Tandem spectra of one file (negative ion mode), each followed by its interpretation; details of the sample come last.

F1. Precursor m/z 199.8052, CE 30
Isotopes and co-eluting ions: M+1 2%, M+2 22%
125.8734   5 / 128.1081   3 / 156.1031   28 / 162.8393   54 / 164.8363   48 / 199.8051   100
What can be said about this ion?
Likely inorganic or metal-containing ion. This scan alone may not settle the call. Retention time: 4.2 min.

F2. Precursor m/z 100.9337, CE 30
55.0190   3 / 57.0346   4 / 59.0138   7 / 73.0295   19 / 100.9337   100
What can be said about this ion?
No confident match or formula. Retention time: 4.3 min.

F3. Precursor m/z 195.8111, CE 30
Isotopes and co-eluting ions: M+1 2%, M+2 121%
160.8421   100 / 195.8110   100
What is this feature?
Likely inorganic or metal-containing ion. Retention time: 4.3 min.

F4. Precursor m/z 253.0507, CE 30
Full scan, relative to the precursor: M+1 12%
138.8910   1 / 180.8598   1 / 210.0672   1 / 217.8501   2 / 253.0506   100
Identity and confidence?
Likely formula C15H10O4 ([M-H]-, ion C15H9O4-). Retention time: 4.3 min.

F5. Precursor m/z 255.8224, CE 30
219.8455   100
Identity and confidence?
Likely inorganic or metal-containing ion. Retention time: 4.3 min.

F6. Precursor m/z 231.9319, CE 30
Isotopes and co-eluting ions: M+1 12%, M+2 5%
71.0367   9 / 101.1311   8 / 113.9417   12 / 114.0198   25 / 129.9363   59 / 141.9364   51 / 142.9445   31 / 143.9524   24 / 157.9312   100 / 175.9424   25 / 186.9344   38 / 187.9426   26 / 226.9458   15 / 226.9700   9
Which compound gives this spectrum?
Likely inorganic or metal-containing ion. Retention time: 4.3 min.

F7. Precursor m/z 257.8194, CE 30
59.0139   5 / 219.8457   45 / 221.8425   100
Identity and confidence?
Likely inorganic or metal-containing ion. Retention time: 4.3 min.

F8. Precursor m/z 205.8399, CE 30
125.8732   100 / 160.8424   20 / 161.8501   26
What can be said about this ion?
Likely inorganic or metal-containing ion. Retention time: 4.3 min.

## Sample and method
Organism: Lacticaseibacillus casei
Mass spectrometer: Thermo Orbitrap Exploris 120
Study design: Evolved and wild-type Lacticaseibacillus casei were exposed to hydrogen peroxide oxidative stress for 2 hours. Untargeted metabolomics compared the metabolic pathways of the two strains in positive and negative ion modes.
Method: negative ion mode, reversed phase
Time: 2 hours
Material: bacterial cells
Dose: 1.5 mM
Genotype: evolved strain
Medium: MRS
Treatment: hydrogen peroxide oxidative stress
Title: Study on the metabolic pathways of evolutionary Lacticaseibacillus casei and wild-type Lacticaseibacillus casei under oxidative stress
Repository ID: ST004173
